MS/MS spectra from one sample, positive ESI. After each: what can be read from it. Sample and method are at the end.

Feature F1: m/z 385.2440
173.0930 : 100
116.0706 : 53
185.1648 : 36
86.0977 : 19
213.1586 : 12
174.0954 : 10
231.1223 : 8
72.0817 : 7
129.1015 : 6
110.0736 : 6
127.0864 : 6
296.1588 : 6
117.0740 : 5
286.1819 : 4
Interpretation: Likely formula C18H32N4O5 ([M+H]+, ion C18H33N4O5+). It comes off at 2.9 min.

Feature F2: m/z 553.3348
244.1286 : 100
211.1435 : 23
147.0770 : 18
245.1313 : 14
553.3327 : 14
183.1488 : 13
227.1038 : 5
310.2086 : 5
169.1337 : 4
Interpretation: Tentatively CC(C)CC(N)C(=O)N1CCCC1C(=O)NC(C(=O)N1CCCC1C(=O)NC(CCC(N)=O)C(=O)O)C(C)C or a related isomer (C26H44N6O7, [M+H]+). It comes off at 3.4 min.
Peaks: 553.3327 C26H45N6O7+ precursor; 310.2086 C11H28N5O5+; 244.1286 C10H18N3O4+; 227.1038 C11H11N6+; 211.1435 C11H19N2O2+; 183.1488 C10H19N2O+; 169.1337 C9H17N2O+; 147.0770 C5H11N2O3+
Structure candidates for C26H44N6O7 [M+H]+, most likely first: 0.54 CC(C)CC(N)C(=O)N1CCCC1C(=O)NC(C(=O)N1CCCC1C(=O)NC(CCC(N)=O)C(=O)O)C(C)C; 0.07 CCC(C)C(N)C(=O)N1CCCC1C(=O)NC(C(=O)N1CCCC1C(=O)NC(CCC(N)=O)C(=O)O)C(C)C (in silico); 0.39 something else

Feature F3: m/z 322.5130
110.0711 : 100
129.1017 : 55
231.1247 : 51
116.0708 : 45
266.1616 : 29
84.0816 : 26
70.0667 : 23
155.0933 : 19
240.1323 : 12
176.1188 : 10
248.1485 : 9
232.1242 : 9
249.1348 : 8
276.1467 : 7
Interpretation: Fragments with one fitting formula: 116.0708 C5H10NO2+, 110.0711 C5H8N3+. Often a marker: 110.0711 (histidine immonium); isomers are possible. No formula scored well. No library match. It comes off at 0.5 min.

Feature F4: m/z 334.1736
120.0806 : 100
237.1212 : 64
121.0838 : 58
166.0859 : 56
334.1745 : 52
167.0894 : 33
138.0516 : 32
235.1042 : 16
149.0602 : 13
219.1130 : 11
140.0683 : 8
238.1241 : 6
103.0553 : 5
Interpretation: [M+Na]+ of C15H25N3O4; probably Val-pro-pro, CC(C)C(N)C(=O)N1CCCC1C(=O)N1CCCC1C(=O)O or a near isomer. A better scan would help confirm this. It comes off at 0.5 min.
Peaks: 334.1745 C15H25N3NaO4+ precursor; 237.1212 C10H18N2NaO3+ loss of C5H7NO; 235.1042 C10H16N2NaO3+ loss of C5H9NO; 219.1130 C12H15N2O2+ loss of C3H10NNaO2; 166.0859 C9H12NO2+ loss of C6H13N2NaO2; 149.0602 C9H9O2+ loss of C6H16N3NaO2; 140.0683 C5H11NNaO2+ loss of C10H14N2O2; 120.0806 C8H10N+
Structure candidates for C15H25N3O4 [M+Na]+, most likely first: 0.71 Val-pro-pro, CC(C)C(N)C(=O)N1CCCC1C(=O)N1CCCC1C(=O)O; 0.29 something else

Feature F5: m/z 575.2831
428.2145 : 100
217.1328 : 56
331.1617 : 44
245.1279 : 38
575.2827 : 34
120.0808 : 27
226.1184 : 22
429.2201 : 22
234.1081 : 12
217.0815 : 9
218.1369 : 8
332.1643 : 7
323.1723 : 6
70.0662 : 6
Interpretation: [M+H]+ of C27H38N6O8; probably NC(=O)CCC(NC(=O)C1CCCN1C(=O)C1CCCN1C(=O)C(N)Cc1ccccc1)C(=O)NC(CO)C(=O)O or a near isomer. Class: Polypeptides. It comes off at 2.9 min.
Peaks: 575.2827 C27H39N6O8+ precursor; 428.2145 C18H30N5O7+ loss of C9H9NO; 331.1617 C13H23N4O6+; 245.1279 C14H17N2O2+; 234.1081 C8H16N3O5+; 226.1184 C10H16N3O3+; 217.1328 C13H17N2O+; 217.0815 C8H13N2O5+; 120.0808 C8H10N+
Structure candidates for C27H38N6O8 [M+H]+, most likely first: 0.76 NC(=O)CCC(NC(=O)C1CCCN1C(=O)C1CCCN1C(=O)C(N)Cc1ccccc1)C(=O)NC(CO)C(=O)O; 0.24 something else

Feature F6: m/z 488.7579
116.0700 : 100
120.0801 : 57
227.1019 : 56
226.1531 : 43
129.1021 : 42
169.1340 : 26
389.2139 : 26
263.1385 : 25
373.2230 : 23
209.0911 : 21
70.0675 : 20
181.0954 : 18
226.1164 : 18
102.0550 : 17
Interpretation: Fragments with one fitting formula: 129.1021 C6H13N2O+, 102.0550 C4H8NO2+. No formula scored well. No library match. It comes off at 3.8 min.

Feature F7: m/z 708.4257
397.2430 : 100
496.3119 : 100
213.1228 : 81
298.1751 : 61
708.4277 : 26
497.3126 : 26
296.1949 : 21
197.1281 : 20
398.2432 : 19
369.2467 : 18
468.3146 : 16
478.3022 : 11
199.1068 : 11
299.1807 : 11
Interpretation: [M+H]+ of C34H57N7O9; probably CC(C)C(NC(=O)C(NC(=O)C1CCCN1C(=O)C(N)C(C)O)C(C)C)C(=O)NC(C(=O)N1CCCC1C(=O)N1CCCC1C(=O)O)C(C)C or a near isomer. Class: Polypeptides. It comes off at 3.7 min.
Peaks: 708.4277 C34H58N7O9+ precursor; 496.3119 C24H42N5O6+; 468.3146 C18H42N7O7+; 398.2432 C23H32N3O3+; 298.1751 C14H24N3O4+; 213.1228 C10H17N2O3+; 199.1068 C9H15N2O3+; 197.1281 C10H17N2O2+
Structure candidates for C34H57N7O9 [M+H]+, most likely first: 0.79 CC(C)C(NC(=O)C(NC(=O)C1CCCN1C(=O)C(N)C(C)O)C(C)C)C(=O)NC(C(=O)N1CCCC1C(=O)N1CCCC1C(=O)O)C(C)C; 0.21 something else

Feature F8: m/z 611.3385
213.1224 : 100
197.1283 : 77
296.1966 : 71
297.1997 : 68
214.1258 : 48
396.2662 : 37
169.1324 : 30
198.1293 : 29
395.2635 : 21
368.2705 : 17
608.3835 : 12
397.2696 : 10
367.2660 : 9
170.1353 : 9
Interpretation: Likely formula C28H46N6O9 ([M+H]+, ion C28H47N6O9+). A better scan would help confirm this. It comes off at 3.6 min.
Peaks: 395.2635 C19H39O8+; 367.2660 C14H35N6O5+; 296.1966 C15H26N3O3+; 213.1224 C10H17N2O3+; 197.1283 C10H17N2O2+
Structure candidates for C28H46N6O9 [M+H]+, most likely first: 0.07 CCC(C)C(NC(=O)C(NC(=O)C1CCCN1C(=O)C(N)CCC(=O)O)C(C)C)C(=O)NCC(=O)N1CCCC1C(=O)O (in silico); 0.04 CC(C)CC(NC(=O)C(NC(=O)C1CCCN1C(=O)C(N)CCC(=O)O)C(C)C)C(=O)NCC(=O)N1CCCC1C(=O)O (in silico); 0.89 something else

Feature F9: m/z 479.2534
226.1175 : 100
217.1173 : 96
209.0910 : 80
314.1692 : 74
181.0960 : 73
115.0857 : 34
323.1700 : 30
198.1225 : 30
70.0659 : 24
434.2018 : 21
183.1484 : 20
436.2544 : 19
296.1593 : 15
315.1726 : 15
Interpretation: Best ion formula, uncertain: C20H39N4O7S+. This ion alone may not settle the call. It comes off at 3.7 min.
Peaks: 314.1692 C18H24N3S+ loss of C2H15NO7; 296.1593 C14H22N3O4+ loss of C6H17NO3S; 226.1175 C10H16N3O3+; 217.1173 C9H17N2O4+; 209.0910 C10H13N2O3+; 183.1484 C10H19N2O+; 181.0960 C9H13N2O2+; 115.0857 C5H11N2O+; 70.0659 C4H8N+

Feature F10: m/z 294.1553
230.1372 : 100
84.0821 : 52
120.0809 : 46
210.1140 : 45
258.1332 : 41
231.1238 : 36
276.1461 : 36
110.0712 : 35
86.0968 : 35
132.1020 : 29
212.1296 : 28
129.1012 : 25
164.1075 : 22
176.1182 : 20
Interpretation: Best ion formula, uncertain: C12H24NO7+. It comes off at 0.4 min.

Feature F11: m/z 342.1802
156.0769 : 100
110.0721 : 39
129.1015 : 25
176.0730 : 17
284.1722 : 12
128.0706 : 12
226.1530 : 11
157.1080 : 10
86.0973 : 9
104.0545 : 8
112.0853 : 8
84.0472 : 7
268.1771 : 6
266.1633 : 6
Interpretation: Fragments with one fitting formula: 157.1080 C6H13N4O+, 156.0769 C6H10N3O2+, 128.0706 C6H10NO2+. No formula scored well. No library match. It comes off at 2.8 min.

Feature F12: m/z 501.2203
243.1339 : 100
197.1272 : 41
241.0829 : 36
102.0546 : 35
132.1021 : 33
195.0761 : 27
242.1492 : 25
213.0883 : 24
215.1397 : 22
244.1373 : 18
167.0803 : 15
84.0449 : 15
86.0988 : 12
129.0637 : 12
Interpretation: Fragments with one fitting formula: 132.1021 C6H14NO2+, 102.0546 C4H8NO2+. No formula scored well. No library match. It comes off at 3.3 min.

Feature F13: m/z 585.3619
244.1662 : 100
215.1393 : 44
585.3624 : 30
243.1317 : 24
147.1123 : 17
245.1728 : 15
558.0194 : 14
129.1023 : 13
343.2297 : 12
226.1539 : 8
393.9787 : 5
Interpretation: Tentatively CCC(C)C(NC(=O)C(N)CCC(=O)O)C(=O)NC(C(=O)N1CCCC1C(=O)NC(CCCCN)C(=O)O)C(C)C or a related isomer (C27H48N6O8, [M+H]+). Class: Polypeptides. It comes off at 1.5 min.
Peaks: 585.3624 C27H49N6O8+ precursor; 343.2297 C11H31N6O6+; 244.1662 C11H22N3O3+; 243.1317 C9H17N5O3+•; 215.1393 C10H19N2O3+; 147.1123 C6H15N2O2+; 129.1023 C6H13N2O+
Structure candidates for C27H48N6O8 [M+H]+, most likely first: 0.21 CCC(C)C(NC(=O)C(N)CCC(=O)O)C(=O)NC(C(=O)N1CCCC1C(=O)NC(CCCCN)C(=O)O)C(C)C; 0.79 something else

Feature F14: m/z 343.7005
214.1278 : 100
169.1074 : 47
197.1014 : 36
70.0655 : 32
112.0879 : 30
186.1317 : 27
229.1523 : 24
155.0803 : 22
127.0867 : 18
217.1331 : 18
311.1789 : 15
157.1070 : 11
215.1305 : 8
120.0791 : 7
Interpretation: Fragments with one fitting formula: 127.0867 C6H11N2O+, 70.0655 C4H8N+. Often a marker: 70.0655 (proline immonium); isomers are possible. No formula scored well. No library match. It comes off at 3.9 min.

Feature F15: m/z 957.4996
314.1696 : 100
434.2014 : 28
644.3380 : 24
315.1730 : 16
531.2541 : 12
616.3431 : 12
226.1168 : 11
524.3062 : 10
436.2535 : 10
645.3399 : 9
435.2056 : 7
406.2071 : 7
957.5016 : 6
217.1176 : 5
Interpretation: Likely formula C45H68N10O13 ([M+H]+, ion C45H69N10O13+). It comes off at 3.7 min.
Peaks: 957.5016 C45H69N10O13+ precursor; 436.2535 C20H38NO9+; 434.2014 C19H32NO10+; 314.1696 C12H22N6O4+•; 226.1168 C8H14N6O2+•; 217.1176 C9H17N2O4+

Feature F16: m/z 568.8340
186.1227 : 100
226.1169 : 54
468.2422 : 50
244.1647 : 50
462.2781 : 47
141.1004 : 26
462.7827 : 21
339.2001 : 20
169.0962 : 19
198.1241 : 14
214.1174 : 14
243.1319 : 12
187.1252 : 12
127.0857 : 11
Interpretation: No formula scored well. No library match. It comes off at 3.9 min.

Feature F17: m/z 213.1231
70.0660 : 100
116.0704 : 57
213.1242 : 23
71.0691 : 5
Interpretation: Tentatively Pro-Pro, O=C(O)C1CCCN1C(=O)C1CCCN1 or a related isomer (C10H16N2O3, [M+H]+). Class: Carboxylic acids and derivatives. A better scan would help confirm this. It comes off at 0.3 min.
Peaks: 213.1242 C10H17N2O3+ precursor; 116.0704 C5H10NO2+ loss of C5H7NO; 70.0660 C4H8N+ loss of C6H9NO3
Structure candidates for C10H16N2O3 [M+H]+, most likely first: 0.62 Pro-Pro, O=C(O)C1CCCN1C(=O)C1CCCN1; 0.38 something else

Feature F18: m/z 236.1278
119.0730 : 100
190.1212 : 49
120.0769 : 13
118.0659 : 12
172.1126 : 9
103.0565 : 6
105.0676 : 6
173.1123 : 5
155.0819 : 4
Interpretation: Best ion formula, uncertain: C13H18NO3+. The call may need more than this one scan. It comes off at 1.1 min.
Peaks: 172.1126 C12H14N+ loss of CH2O2 + H2O; 119.0730 C8H9N+•; 118.0659 C8H8N+ loss of C5H10O3
Structure candidates for C13H17NO3 [M+H]+, most likely first: 0.11 CC(=O)C(C)NC(Cc1ccccc1)C(=O)O (in silico); 0.89 something else

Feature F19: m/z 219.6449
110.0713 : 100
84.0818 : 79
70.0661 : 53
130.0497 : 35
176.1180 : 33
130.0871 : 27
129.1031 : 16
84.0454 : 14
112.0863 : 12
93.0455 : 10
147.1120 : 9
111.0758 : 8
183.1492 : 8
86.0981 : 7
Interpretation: No formula scored well. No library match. It comes off at 0.3 min.

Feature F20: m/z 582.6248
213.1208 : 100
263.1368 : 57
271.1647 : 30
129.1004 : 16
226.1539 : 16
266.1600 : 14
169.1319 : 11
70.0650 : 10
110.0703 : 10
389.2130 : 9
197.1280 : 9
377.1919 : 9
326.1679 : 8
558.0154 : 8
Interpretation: Fragments with one fitting formula: 70.0650 C4H8N+. No formula scored well. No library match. It comes off at 4.1 min.

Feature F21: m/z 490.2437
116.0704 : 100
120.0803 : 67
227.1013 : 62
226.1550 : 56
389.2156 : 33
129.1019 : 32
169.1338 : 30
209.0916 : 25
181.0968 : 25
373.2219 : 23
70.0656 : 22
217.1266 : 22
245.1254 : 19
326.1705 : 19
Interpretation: Fragments with one fitting formula: 169.1338 C9H17N2O+, 129.1019 C6H13N2O+, 120.0803 C8H10N+, 116.0704 C5H10NO2+. Often a marker: 120.0803 (phenylalanine immonium); isomers are possible. No formula scored well. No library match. It comes off at 3.7 min.

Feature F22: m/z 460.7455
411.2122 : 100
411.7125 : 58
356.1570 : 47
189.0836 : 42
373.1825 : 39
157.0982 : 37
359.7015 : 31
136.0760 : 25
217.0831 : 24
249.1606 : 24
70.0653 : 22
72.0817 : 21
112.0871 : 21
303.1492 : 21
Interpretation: Fragments with one fitting formula: 136.0760 C8H10NO+, 112.0871 C5H10N3+, 70.0653 C4H8N+. Often a marker: 136.0760 (tyrosine immonium), 70.0653 (proline immonium); isomers are possible. No formula scored well. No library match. It comes off at 3.3 min.

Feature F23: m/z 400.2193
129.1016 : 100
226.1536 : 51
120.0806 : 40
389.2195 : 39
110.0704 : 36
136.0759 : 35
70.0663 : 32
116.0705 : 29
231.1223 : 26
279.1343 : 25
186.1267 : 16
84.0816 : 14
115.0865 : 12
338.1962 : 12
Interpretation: Fragments with one fitting formula: 136.0759 C8H10NO+, 129.1016 C6H13N2O+, 120.0806 C8H10N+, 116.0705 C5H10NO2+, 115.0865 C5H11N2O+. Often a marker: 136.0759 (tyrosine immonium), 120.0806 (phenylalanine immonium); isomers are possible. No formula scored well. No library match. It comes off at 3.5 min.

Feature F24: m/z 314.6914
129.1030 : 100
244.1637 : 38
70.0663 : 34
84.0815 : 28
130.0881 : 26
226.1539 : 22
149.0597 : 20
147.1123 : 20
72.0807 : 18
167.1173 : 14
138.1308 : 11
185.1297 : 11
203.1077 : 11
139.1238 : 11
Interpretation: Fragments with one fitting formula: 72.0807 C4H10N+. No formula scored well. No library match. It comes off at 3.1 min.

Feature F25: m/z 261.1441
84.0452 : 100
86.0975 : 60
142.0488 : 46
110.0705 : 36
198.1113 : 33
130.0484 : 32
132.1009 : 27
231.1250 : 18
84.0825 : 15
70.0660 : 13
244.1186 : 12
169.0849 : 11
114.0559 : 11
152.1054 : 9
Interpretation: Tentatively gamma-Glutamylleucine, CC(C)CC(NC(=O)CCC(N)C(=O)O)C(=O)O or a related isomer (C11H20N2O5, [M+H]+). Class: Carboxylic acids and derivatives. A better scan would help confirm this. It comes off at 1.1 min.
Peaks: 244.1186 C11H18NO5+ loss of NH3; 198.1113 C10H16NO3+ loss of CH5NO2; 169.0849 C9H13O3+ loss of C2H8N2O2; 142.0488 C6H8NO3+ loss of C5H13NO2; 132.1009 C6H14NO2+ loss of C5H7NO3; 84.0452 C4H6NO+ loss of C7H15NO4; 70.0660 C4H8N+ loss of C7H13NO5
Structure candidates for C11H20N2O5 [M+H]+, most likely first: 0.50 gamma-Glutamylleucine, CC(C)CC(NC(=O)CCC(N)C(=O)O)C(=O)O; 0.12 gamma-Glu-Ile, CCC(C)C(NC(=O)CCC(N)C(=O)O)C(=O)O; 0.06 2-[[(4S)-4-amino-4-carboxybutanoyl]amino]hexanoic acid, CCCCC(NC(=O)CCC(N)C(=O)O)C(=O)O; 0.32 something else

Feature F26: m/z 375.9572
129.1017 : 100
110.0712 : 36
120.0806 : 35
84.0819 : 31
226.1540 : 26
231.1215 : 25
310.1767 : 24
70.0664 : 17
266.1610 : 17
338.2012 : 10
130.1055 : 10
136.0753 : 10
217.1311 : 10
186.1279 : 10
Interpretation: Fragments with one fitting formula: 136.0753 C8H10NO+, 129.1017 C6H13N2O+, 120.0806 C8H10N+, 110.0712 C5H8N3+. Often a marker: 120.0806 (phenylalanine immonium), 110.0712 (histidine immonium); isomers are possible. No formula scored well. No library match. It comes off at 3.4 min.

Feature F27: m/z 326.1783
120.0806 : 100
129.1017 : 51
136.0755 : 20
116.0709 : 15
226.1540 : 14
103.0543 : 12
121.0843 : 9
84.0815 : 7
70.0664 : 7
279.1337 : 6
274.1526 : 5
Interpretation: Fragments with one fitting formula: 136.0755 C8H10NO+, 129.1017 C6H13N2O+, 120.0806 C8H10N+, 116.0709 C5H10NO2+, 103.0543 C8H7+. Often a marker: 136.0755 (tyrosine immonium), 120.0806 (phenylalanine immonium); isomers are possible. No formula scored well. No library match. It comes off at 3.4 min.

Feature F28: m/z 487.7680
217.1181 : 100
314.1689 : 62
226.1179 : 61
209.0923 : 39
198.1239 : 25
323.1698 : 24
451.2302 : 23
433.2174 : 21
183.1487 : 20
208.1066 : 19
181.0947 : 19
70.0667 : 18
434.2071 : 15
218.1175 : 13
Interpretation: No formula scored well. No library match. It comes off at 3.5 min.

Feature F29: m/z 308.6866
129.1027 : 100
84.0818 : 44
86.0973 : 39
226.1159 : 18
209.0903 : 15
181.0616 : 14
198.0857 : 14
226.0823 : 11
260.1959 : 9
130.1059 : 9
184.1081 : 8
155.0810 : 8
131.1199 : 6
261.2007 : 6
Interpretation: No formula scored well. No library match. It comes off at 2.7 min.

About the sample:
Source given for the study: food fermentation metagenome
MS platform: maXis
Preparation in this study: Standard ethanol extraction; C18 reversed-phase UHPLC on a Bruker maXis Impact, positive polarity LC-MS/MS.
Food category: Cheese_sheep_hard
Material: gouda cheese
Method: C18 RP-UHPLC, positive, maXis Impact
Extract: ethanol
Data set: GFOP - Food - Plate7 cheese
